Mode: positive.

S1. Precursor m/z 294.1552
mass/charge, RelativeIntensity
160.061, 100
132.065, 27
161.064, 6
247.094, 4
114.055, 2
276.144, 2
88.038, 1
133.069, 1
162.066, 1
C12H24NO7+; most likely C12H23NO7 as [M+H]+. No structure assigned. Likely class: Carboxylic acids and derivatives. Confidence 0.77. Retention time: 25 s.
Peak formulas, by exact mass: 160.061 = C6H10NO4+; 132.065 = C5H10NO3+

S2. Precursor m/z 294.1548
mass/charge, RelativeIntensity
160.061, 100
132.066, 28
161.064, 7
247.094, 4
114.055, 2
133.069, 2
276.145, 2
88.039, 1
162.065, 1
C12H24NO7+; most likely C12H23NO7 as [M+H]+. No structure assigned. Likely class: Carboxylic acids and derivatives. Confidence 0.77. Retention time: 26 s.
Peak formulas, by exact mass: 160.061 = C6H10NO4+; 132.066 = C5H10NO3+

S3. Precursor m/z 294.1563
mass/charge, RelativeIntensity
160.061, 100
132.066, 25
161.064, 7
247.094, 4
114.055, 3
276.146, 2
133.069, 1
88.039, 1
C12H24NO7+; most likely C12H23NO7 as [M+H]+. No structure assigned. Likely class: Carboxylic acids and derivatives. Confidence 0.77. Retention time: 27 s.
Peak formulas, by exact mass: 160.061 = C6H10NO4+; 132.066 = C5H10NO3+

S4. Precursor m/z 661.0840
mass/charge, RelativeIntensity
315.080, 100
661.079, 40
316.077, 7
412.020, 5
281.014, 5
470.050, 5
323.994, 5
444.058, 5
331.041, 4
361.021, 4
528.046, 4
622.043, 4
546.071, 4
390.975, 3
Tentative formulas, best first: C29H25O16S+, score 0.09. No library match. Retention time: 29 s.

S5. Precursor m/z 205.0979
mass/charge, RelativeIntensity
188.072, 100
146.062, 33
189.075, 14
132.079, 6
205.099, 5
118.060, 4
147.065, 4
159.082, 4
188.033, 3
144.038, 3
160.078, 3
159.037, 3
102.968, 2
Likely Tryptophan, NC(Cc1c[nH]c2ccccc12)C(=O)O (C11H12N2O2, [M+H]+). Likely class: Indoles and derivatives. A better scan would help confirm this. Confidence 0.72. Retention time: 76 s.
Structure candidates for C11H12N2O2 [M+H]+, most likely first: Tryptophan, NC(Cc1c[nH]c2ccccc12)C(=O)O (0.72); none of these (0.28)
Peak formulas, by exact mass: 205.099 = C11H13N2O2+ precursor; 188.072 = C11H10NO2+

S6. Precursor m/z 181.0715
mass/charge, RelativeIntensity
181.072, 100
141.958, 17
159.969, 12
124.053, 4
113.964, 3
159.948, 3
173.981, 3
The ion is C7H9N4O2+. Retention time: 102 s.

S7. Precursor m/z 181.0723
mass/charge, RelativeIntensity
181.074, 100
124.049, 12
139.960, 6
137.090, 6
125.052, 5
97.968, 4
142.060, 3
[M+H]+ of C7H8N4O2; best candidate, uncertain: Theophylline, Cn1c(=O)c2[nH]cnc2n(C)c1=O. Retention time: 105 s.

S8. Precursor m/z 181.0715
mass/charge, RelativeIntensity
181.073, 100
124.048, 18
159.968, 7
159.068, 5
The ion is C7H9N4O2+. A better scan would help confirm this. Retention time: 108 s.

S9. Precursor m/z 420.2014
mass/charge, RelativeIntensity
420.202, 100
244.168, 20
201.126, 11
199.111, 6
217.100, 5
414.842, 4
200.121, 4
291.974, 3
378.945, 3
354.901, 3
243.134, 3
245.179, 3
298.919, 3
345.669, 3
[M+H]+ of C22H29NO7; a weak lead is O=C(O)C1OC(Oc2ccc3c(c2)C24CCCCC2C(C3)NCC4)C(O)C(O)C1O or something close to it. Confidence 0.66. Retention time: 128 s.
Structure candidates for C22H29NO7 [M+H]+, most likely first: O=C(O)C1OC(Oc2ccc3c(c2)C24CCCCC2C(C3)NCC4)C(O)C(O)C1O (0.66); none of these (0.34)
Peak formulas, by exact mass: 420.202 = C22H30NO7+ precursor; 244.168 = C16H22NO+; 217.100 = C17H13+; 201.126 = C14H17O+; 199.111 = C14H15O+

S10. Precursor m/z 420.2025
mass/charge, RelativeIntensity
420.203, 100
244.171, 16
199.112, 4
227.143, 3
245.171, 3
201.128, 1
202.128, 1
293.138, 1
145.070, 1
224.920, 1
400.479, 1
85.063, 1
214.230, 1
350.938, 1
[M+H]+ of C22H29NO7; a weak lead is O=C(O)C1OC(Oc2ccc3c(c2)C24CCCCC2C(C3)NCC4)C(O)C(O)C1O or something close to it. Likely class: Morphinans. Confidence 0.63. Retention time: 130 s.
Structure candidates for C22H29NO7 [M+H]+, most likely first: O=C(O)C1OC(Oc2ccc3c(c2)C24CCCCC2C(C3)NCC4)C(O)C(O)C1O (0.63); O=C(O)C1OC(Oc2ccc3c(c2)C24CCNC(CC2)CC4CC3)C(O)C(O)C1O (0.04); none of these (0.33)
Peak formulas, by exact mass: 420.203 = C22H30NO7+ precursor; 293.138 = C16H21O5+; 244.171 = C16H22NO+; 227.143 = C16H19O+; 201.128 = C14H17O+; 199.112 = C14H15O+; 85.063 = C5H9O+

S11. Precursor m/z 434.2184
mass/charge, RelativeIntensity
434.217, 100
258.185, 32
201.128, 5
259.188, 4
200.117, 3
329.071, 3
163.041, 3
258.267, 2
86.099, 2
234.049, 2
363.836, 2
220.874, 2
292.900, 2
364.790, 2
[M+H]+ of C23H31NO7; a weak lead is dextrorphan O-glucuronide, CN1CCC23CCCCC2C1Cc1ccc(OC2OC(C(=O)O)C(O)C(O)C2O)cc13 or something close to it. A better scan would help confirm this. Confidence 0.67. Retention time: 130 s.
Structure candidates for C23H31NO7 [M+H]+, most likely first: dextrorphan O-glucuronide, CN1CCC23CCCCC2C1Cc1ccc(OC2OC(C(=O)O)C(O)C(O)C2O)cc13 (0.67); CN1CCC23CCC1CC2CCc1ccc(OC2OC(C(=O)O)C(O)C(O)C2O)cc13 (0.03); none of these (0.30)
Peak formulas, by exact mass: 434.217 = C23H32NO7+ precursor; 258.185 = C17H24NO+; 201.128 = C14H17O+; 163.041 = C9H7O3+

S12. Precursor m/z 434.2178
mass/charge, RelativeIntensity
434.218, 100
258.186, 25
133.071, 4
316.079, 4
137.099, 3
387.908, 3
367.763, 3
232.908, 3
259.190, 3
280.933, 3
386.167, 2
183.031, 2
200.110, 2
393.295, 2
Best ion formula, uncertain: C23H32NO7+. Retention time: 132 s.

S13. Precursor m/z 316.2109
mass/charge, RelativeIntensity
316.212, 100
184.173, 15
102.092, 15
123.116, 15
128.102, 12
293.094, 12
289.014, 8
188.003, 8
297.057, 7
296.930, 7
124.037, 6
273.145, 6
Best ion formula, uncertain: C16H30NO5+. The call may need more than this one scan. Retention time: 136 s.

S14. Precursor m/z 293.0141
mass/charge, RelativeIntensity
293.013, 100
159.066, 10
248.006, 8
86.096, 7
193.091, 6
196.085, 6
The ion is C9H10N4NaO2S2+. Another ion of the same compound would help confirm this. Retention time: 148 s.

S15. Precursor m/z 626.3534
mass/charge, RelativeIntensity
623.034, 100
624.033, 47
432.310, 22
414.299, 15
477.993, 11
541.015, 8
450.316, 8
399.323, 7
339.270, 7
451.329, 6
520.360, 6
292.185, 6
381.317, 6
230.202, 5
Best ion formula, uncertain: C32H52NO11+. A better scan would help confirm this. Some main peaks are unassigned, so the spectrum may be mixed. Retention time: 208 s.

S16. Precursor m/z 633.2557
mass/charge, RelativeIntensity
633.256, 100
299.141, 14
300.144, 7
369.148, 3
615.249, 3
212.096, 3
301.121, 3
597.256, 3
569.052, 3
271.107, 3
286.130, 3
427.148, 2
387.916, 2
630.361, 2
Best ion formula, uncertain: C33H37N4O9+. The call may need more than this one scan. Confidence 0.63. Retention time: 221 s.
Peak formulas, by exact mass: 633.256 = C33H37N4O9+ precursor; 615.249 = C33H35N4O8+; 286.130 = C13H20NO6+; 271.107 = C15H15N2O3+

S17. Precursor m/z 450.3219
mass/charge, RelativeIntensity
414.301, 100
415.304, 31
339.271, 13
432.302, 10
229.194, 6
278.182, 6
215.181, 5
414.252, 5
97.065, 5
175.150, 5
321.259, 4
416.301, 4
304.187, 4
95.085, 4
C26H44NO5+; most likely C26H43NO5 as [M+H]+. No structure assigned. Likely class: Steroids and steroid derivatives. Confidence 0.97. Retention time: 225 s.
Structure candidates for C26H43NO5 [M+H]+, most likely first: glycodeoxycholic acid, CC(CCC(=O)NCC(=O)O)C1CCC2C3CCC4CC(O)CCC4(C)C3CC(O)C12C (0.30); Glycohyodeoxycholic acid, CC(CCC(=O)NCC(=O)O)C1CCC2C3CC(O)C4CC(O)CCC4(C)C3CCC12C (0.05); none of these (0.65)
Peak formulas, by exact mass: 414.301 = C26H40NO3+; 339.271 = C24H35O+; 321.259 = C24H33+; 304.187 = C18H26NO3+; 229.194 = C17H25+; 215.181 = C16H23+; 175.150 = C13H19+; 97.065 = C6H9O+; 95.085 = C7H11+

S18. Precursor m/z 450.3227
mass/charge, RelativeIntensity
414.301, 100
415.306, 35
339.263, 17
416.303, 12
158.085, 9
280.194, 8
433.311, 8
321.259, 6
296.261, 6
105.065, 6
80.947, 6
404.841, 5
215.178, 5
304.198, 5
C26H44NO5+; most likely C26H43NO5 as [M+H]+. No structure assigned. Likely class: Steroids and steroid derivatives. Confidence 0.91. Retention time: 227 s.
Structure candidates for C26H43NO5 [M+H]+, most likely first: glycodeoxycholic acid, CC(CCC(=O)NCC(=O)O)C1CCC2C3CCC4CC(O)CCC4(C)C3CC(O)C12C (0.30); Glycohyodeoxycholic acid, CC(CCC(=O)NCC(=O)O)C1CCC2C3CC(O)C4CC(O)CCC4(C)C3CCC12C (0.06); none of these (0.64)
Peak formulas, by exact mass: 414.301 = C26H40NO3+; 321.259 = C24H33+; 296.261 = C18H34NO2+; 215.178 = C16H23+

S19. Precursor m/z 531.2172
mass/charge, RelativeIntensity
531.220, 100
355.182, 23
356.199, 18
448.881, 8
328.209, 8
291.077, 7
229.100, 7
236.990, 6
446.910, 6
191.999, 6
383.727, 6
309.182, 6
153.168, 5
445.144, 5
The ion is C26H36NaO10+. A better scan would help confirm this. Retention time: 228 s.

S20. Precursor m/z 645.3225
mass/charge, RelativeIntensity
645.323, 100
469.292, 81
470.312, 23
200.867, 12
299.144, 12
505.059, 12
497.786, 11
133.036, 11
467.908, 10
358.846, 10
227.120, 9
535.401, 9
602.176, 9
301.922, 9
Best ion formula, uncertain: C33H50NaO11+. A better scan would help confirm this. Retention time: 236 s.

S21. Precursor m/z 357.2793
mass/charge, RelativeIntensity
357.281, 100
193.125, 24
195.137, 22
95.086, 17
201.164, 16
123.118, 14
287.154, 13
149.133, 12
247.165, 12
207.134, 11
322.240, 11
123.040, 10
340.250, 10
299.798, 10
The ion is C24H37O2+. A better scan would help confirm this. Retention time: 244 s.

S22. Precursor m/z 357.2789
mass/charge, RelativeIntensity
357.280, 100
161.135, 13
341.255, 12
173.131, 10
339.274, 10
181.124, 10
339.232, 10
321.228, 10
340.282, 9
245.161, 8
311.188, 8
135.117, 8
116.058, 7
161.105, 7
Best ion formula, uncertain: C24H37O2+. A better scan would help confirm this. Retention time: 245 s.

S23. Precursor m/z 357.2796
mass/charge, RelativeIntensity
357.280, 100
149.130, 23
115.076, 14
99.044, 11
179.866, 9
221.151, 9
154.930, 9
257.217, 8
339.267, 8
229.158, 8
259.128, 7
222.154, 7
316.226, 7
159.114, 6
The ion is C24H37O2+. A better scan would help confirm this. Retention time: 248 s.

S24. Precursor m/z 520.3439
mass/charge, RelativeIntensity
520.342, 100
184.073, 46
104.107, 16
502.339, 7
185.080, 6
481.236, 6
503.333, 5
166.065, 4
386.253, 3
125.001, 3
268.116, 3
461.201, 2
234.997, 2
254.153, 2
Tentatively the lipid LPC 18:2 (C26H50NO7P, [M+H]+). Confidence 0.58. Retention time: 254 s.
Peak formulas, by exact mass: 520.342 = C26H51NO7P+ precursor; 184.073 = C5H15NO4P+; 166.065 = C12H8N+; 125.001 = C2H6O4P+; 104.107 = C5H14NO+

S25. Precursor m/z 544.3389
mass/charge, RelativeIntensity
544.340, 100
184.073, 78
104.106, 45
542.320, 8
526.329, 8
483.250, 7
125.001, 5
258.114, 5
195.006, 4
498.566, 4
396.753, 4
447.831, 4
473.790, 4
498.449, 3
Tentatively the lipid LPC 20:4 (C28H50NO7P, [M+H]+). Confidence 0.70. Retention time: 254 s.
Peak formulas, by exact mass: 544.340 = C28H51NO7P+ precursor; 526.329 = C28H49NO6P+; 258.114 = C15H16NO3+; 184.073 = C5H15NO4P+; 125.001 = C2H6O4P+; 104.106 = C5H14NO+

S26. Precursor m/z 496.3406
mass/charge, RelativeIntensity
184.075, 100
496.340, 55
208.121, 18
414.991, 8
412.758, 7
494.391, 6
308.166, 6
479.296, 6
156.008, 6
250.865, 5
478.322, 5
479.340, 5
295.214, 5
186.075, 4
Best ion formula, uncertain: C24H51NO7P+. Likely class: Glycerophospholipids. Confidence 0.59. Retention time: 258 s.
Peak formulas, by exact mass: 496.340 = C24H51NO7P+ precursor; 308.166 = C13H27NO5P+; 186.075 = C8H12NO4+

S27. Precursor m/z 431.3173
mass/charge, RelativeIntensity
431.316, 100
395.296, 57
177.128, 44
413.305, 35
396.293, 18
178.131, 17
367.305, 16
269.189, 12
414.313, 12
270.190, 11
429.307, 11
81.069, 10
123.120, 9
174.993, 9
The ion is C27H43O4+. Retention time: 262 s.

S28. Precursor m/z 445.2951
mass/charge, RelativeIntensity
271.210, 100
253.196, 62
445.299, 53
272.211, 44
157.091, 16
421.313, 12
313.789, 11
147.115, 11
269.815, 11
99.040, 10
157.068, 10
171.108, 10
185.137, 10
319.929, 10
Best ion formula, uncertain: C27H41O5+. Some main peaks are unassigned, so the spectrum may be mixed. Retention time: 262 s.

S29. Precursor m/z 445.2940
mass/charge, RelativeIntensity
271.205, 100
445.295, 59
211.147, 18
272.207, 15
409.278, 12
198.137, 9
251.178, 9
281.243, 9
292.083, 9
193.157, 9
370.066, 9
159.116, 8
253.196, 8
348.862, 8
Best ion formula, uncertain: C27H41O5+. Likely class: Steroids and steroid derivatives. Confidence 0.59. Retention time: 263 s.
Structure candidates for C27H40O5 [M+H]+, most likely first: CC12CCC3C(CC=C4CC(OC(=O)CCCCCCC(=O)O)CCC43C)C1CCC2=O (0.38); none of these (0.62)
Peak formulas, by exact mass: 445.295 = C27H41O5+ precursor; 409.278 = C27H37O3+; 271.205 = C19H27O+; 253.196 = C19H25+; 251.178 = C19H23+; 211.147 = C16H19+; 193.157 = C13H21O+; 159.116 = C12H15+

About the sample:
Organism: Homo sapiens
Mass spectrometer: maXis
Preparation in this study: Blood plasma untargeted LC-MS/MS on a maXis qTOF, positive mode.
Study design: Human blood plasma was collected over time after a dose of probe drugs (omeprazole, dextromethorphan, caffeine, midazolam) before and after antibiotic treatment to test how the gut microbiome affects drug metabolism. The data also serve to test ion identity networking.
Material: blood plasma
Time: 480 min after dosing
Clinical group: after antibiotics
Treatment: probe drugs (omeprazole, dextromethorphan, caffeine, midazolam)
Project: INN - Drug Metabolism Blood
Keywords: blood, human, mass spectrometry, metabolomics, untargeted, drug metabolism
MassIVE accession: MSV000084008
